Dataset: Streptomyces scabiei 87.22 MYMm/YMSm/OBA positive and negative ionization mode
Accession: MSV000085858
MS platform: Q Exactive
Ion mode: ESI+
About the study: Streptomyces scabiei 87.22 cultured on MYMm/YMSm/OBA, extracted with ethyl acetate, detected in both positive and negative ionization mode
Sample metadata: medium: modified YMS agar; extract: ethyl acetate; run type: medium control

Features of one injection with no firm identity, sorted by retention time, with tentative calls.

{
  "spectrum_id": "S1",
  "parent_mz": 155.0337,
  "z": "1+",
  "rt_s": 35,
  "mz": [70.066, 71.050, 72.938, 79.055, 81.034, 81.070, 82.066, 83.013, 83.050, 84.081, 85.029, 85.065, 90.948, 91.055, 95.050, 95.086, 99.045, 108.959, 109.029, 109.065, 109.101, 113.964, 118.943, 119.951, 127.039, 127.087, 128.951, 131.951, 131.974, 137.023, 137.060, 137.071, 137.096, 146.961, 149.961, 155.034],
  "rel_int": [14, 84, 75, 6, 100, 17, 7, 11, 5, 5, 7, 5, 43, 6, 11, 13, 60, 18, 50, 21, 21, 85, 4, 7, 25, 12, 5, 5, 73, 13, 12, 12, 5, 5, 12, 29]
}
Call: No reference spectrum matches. No confident formula. Losses from the precursor: H2O to 137.023, CO to 127.039, CH2O2 to 109.029, C2H2O3 to 81.034. Small ions: 127.039 C6H7O3+, 109.029 C6H5O2+, 99.045 C5H7O2+, 95.050 C6H7O+, 85.029 C4H5O2+, 83.013 C4H3O2+, 81.034 C5H5O+, 79.055 C6H7+.

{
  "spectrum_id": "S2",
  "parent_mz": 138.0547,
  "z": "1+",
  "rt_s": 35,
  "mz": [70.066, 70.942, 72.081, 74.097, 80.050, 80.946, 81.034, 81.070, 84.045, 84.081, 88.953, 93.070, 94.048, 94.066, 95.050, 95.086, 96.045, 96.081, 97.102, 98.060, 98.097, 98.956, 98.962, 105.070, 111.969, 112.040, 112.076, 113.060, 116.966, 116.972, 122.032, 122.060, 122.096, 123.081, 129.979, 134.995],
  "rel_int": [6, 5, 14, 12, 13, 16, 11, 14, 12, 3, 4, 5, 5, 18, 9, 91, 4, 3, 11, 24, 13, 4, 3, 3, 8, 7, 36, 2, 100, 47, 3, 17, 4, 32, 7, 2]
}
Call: Ion formula probably C7H8NO2+. Much of the strong signal is not assigned to this ion.

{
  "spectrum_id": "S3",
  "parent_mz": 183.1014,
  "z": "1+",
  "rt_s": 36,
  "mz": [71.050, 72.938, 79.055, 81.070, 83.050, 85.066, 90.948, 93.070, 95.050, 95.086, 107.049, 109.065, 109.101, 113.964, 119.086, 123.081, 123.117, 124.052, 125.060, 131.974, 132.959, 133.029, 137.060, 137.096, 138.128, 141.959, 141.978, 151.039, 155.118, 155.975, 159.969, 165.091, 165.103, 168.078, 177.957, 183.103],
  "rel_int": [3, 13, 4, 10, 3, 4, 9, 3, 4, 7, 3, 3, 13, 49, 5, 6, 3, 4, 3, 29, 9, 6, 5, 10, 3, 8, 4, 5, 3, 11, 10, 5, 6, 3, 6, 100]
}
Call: Ion C10H15O3+, likely [M+H]+ of C10H14O3; structure open.

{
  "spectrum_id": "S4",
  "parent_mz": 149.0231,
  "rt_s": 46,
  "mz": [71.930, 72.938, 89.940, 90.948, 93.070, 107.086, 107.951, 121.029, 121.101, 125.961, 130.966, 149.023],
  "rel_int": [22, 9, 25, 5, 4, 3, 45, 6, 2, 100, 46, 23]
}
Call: Likely inorganic or metal-containing ion.

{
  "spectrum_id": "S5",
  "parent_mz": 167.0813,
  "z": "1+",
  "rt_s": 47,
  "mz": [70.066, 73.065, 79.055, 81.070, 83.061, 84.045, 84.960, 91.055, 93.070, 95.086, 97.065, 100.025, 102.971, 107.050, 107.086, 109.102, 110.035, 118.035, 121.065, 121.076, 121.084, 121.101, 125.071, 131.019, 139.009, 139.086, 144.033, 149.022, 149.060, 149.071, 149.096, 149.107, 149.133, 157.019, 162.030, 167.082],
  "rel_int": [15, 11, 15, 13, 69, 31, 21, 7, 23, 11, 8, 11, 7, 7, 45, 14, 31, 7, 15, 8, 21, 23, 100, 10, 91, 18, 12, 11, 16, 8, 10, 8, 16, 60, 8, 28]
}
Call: Ion formula C8H11N2O2+; adduct and structure open.

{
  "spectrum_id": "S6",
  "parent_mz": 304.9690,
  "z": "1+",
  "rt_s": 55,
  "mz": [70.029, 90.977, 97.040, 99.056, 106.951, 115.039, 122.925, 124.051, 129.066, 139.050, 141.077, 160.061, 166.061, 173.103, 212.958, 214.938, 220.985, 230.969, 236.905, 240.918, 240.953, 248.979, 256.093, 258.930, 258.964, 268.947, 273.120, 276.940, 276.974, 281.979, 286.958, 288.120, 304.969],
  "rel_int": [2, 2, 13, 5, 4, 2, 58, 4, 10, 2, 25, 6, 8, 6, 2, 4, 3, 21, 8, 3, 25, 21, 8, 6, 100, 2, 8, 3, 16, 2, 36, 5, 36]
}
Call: Likely inorganic or metal-containing ion.

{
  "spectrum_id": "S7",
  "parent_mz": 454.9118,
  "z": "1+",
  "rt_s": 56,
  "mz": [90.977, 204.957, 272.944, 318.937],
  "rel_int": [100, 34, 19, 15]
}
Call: Likely inorganic or metal-containing ion.

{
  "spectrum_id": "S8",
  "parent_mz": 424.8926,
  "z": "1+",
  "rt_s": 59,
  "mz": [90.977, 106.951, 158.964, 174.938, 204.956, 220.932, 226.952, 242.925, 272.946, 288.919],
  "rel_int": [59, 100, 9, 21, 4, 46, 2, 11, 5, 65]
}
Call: Likely inorganic or metal-containing ion.

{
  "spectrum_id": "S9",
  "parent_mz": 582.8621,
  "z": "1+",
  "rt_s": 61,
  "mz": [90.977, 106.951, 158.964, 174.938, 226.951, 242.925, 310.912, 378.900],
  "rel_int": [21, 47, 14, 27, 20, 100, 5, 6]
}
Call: Likely inorganic or metal-containing ion.

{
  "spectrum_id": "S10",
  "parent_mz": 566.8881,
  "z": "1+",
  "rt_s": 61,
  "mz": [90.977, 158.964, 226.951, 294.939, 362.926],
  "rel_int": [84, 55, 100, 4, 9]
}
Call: Likely inorganic or metal-containing ion.

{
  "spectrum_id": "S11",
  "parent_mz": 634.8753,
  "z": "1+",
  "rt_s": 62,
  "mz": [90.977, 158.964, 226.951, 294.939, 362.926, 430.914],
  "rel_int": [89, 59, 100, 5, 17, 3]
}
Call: Likely inorganic or metal-containing ion.

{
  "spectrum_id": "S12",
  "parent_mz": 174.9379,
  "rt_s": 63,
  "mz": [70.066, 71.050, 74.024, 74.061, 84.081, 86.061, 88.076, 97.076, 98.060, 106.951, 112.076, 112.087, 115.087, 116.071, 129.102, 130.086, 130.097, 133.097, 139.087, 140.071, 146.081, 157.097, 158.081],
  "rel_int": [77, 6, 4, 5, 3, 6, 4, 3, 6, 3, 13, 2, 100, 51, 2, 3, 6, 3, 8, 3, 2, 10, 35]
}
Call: Probably not a sample metabolite as such: salt cluster ion, C2H2O4Na2K+. This scan alone may not settle the call.

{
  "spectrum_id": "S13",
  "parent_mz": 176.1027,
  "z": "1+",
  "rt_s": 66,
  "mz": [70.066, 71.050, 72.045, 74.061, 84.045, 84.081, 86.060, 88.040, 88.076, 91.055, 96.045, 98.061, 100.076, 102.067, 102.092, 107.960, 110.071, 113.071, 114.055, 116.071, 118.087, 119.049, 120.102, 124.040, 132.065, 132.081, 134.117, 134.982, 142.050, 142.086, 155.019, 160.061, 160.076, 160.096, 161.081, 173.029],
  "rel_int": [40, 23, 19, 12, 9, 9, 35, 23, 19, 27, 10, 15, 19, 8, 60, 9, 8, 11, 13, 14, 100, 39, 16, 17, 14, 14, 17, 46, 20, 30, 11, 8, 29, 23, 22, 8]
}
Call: [M+NH4]+ of C6H10N2O3; best candidate, uncertain: 5-hydroxyectoine, CC1=NC(C(=O)O)C(O)CN1. Another ion of the same compound would help confirm this.

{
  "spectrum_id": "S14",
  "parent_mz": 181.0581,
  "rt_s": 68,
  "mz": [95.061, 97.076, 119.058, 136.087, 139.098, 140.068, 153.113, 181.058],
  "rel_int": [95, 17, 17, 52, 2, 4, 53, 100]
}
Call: Likely 5-hydroxyectoine, CC1=NC(C(=O)O)C(O)CN1 (C6H10N2O3, [M+Na]+). Another ion of the same compound would help confirm this.

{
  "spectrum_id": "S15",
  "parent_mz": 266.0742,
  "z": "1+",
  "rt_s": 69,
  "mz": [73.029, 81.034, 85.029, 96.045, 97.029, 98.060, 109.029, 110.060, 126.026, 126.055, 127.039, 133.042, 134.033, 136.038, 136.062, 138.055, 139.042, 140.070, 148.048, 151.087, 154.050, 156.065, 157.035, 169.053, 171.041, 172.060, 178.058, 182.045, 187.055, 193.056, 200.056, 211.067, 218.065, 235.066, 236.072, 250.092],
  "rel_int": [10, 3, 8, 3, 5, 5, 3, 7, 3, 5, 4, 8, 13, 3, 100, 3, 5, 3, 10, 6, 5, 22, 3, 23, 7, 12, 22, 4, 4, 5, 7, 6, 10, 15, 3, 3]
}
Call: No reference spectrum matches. No confident formula. Losses from the precursor: C5H8O4 to 134.033. Small ions: 156.065 C7H10NO3+, 136.062 C5H6N5+, 126.055 C6H8NO2+, 110.060 C6H8NO+, 97.029 C5H5O2+, 85.029 C4H5O2+.

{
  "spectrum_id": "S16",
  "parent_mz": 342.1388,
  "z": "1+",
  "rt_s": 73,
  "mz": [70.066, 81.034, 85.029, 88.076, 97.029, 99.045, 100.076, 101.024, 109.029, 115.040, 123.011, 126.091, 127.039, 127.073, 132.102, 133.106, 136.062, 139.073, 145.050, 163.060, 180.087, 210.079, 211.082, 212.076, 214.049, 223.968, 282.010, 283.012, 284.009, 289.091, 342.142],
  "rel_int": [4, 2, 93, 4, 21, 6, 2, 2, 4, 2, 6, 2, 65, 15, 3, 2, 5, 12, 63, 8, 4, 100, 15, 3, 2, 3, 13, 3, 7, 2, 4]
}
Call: Ion C12H24NO10+, likely [M+NH4]+ of C12H20O10; structure open.
Ranked candidates for C12H20O10 [M+NH4]+: OCC1OC(OC2(CO)OC3COC2C3O)C(O)C(O)C1O 5%; OCC1OC(OC2C3COC(O3)C(O)C2O)C(O)C(O)C1O 5%; OCC1OC2OC3C(OC(CO)C(O)C3O)OC2C(O)C1O 4%; not listed 86%
